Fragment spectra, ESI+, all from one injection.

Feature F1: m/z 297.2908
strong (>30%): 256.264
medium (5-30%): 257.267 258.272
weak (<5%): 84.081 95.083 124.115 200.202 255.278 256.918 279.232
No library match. Tentative formulas, best first: C18H37N2O+ (40% of fragment height). Observed at 11.2 min.

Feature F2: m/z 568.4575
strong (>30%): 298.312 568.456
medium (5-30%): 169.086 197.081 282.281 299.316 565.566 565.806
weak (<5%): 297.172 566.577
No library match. Tentative formulas, best first: C33H62NO6+ (67% of fragment height). Observed at 10.5 min.

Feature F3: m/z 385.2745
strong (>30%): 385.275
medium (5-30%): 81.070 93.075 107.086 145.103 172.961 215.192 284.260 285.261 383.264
Tentative composition C25H37O3+. This ion alone may not settle the call. Much of the strong signal is not assigned to this ion. Observed at 9.5 min.

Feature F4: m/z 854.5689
strong (>30%): 184.074 673.522 795.493 [C45H73NaO8P+ (loss of C3H9N)] 797.513 [C45H75NaO8P+ (loss of C3H7N)] 854.568 [C48H82NNaO8P+ precursor]
medium (5-30%): 146.981 [C2H5NaO4P+] 671.507 [C45H67O4+ (loss of C3H15NNaO4P)] 672.500 674.523 798.521
Tentative composition C48H82NNaO8P+. Observed at 12.0 min.

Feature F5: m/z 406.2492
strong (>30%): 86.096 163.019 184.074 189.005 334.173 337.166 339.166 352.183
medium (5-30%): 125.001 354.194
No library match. No confident formula. Fragments with one fitting formula: 86.096 C5H12N+. Observed at 13.3 min.

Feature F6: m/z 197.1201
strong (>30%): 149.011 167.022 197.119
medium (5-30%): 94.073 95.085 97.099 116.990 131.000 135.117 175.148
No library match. No confident formula. Observed at 9.7 min.

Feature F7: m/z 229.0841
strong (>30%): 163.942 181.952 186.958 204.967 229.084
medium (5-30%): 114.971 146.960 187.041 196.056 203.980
Tentative composition C14H13O3+. The call may need more than this one scan. Much of the strong signal is not assigned to this ion. Observed at 14.6 min.

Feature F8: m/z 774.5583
strong (>30%): 184.074
medium (5-30%): 87.044 [C4H7O2+] 124.999 [C2H6O4P+] 771.605 772.584 774.565 [C42H81NO9P+ precursor]
weak (<5%): 185.077 200.121 229.142 [C12H21O4+] 770.595
A weak lead: PC 34:2;O, C42H80NO9P, [M+H]+. Observed at 12.6 min.

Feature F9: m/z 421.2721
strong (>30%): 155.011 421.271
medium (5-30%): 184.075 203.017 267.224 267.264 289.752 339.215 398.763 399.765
Tentative composition C21H42O6P+. Observed at 9.9 min.
Possible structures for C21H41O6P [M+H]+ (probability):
CPA(18:0/0:0), CCCCCCCCCCCCCCCCCC(=O)OCC1COP(=O)(O)O1 (0.21)
CCCCCCCC=CCCCCCCCCC1OCC(COP(=O)(O)O)O1 (0.09)
CCCCCCCCC=CCCCCCCCC1OCC(COP(=O)(O)O)O1 (0.04)
not listed (0.66)

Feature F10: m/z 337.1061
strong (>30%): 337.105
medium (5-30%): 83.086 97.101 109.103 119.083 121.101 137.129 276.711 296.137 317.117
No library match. No confident formula. Fragments with one fitting formula: 97.101 C7H13+, 83.086 C6H11+. Observed at 10.1 min.

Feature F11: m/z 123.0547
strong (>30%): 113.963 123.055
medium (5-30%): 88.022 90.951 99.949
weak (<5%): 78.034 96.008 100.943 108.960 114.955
Tentative composition C6H7N2O+. Observed at 13.6 min.

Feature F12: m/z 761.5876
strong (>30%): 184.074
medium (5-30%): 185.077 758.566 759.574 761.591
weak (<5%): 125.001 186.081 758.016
A weak lead: PC 34:1, C42H82NO8P, [M+H]+. What was isolated is the M+1 isotope of that ion. Observed at 11.8 min.

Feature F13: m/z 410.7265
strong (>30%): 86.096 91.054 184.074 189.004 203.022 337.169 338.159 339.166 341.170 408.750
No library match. No confident formula. Fragments with one fitting formula: 86.096 C5H12N+. Observed at 13.2 min.

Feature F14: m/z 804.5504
strong (>30%): 184.073 [C5H15NO4P+]
medium (5-30%): 87.043 [C4H7O2+] 804.551 [C46H79NO8P+ precursor]
weak (<5%): 124.999 [C2H6O4P+] 146.983 185.077 200.121 229.144 258.165 287.186
Probably PC 38:7, C46H78NO8P, as [M+H]+. This scan alone may not settle the call. Observed at 12.8 min.

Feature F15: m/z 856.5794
strong (>30%): 184.073 [C5H15NO4P+] 673.520 854.561 856.583 [C50H83NO8P+ precursor]
medium (5-30%): 146.980 599.499 674.529 797.507 [C47H74O8P+ (loss of C3H9N)] 852.555 853.554
A weak lead: PC 42:9, C50H82NO8P, [M+H]+. This scan alone may not settle the call. Observed at 12.1 min.

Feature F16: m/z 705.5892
strong (>30%): 184.074 [C5H15NO4P+]
medium (5-30%): 185.077 703.573 705.591 [C39H82N2O6P+ precursor]
weak (<5%): 125.000 [C2H6O4P+]
Ion formula C39H82N2O6P+; adduct and structure open. Observed at 11.4 min.

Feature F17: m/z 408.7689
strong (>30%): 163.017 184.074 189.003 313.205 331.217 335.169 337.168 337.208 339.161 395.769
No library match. No confident formula. Observed at 13.3 min.

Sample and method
Organism: Mus musculus
Mass spectrometer: Bruker impact HD (Q-TOF)
Preparation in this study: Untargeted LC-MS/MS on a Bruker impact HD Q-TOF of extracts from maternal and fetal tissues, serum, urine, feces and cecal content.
Run details: time: embryonic day 17.5; material: fetal liver
Dataset: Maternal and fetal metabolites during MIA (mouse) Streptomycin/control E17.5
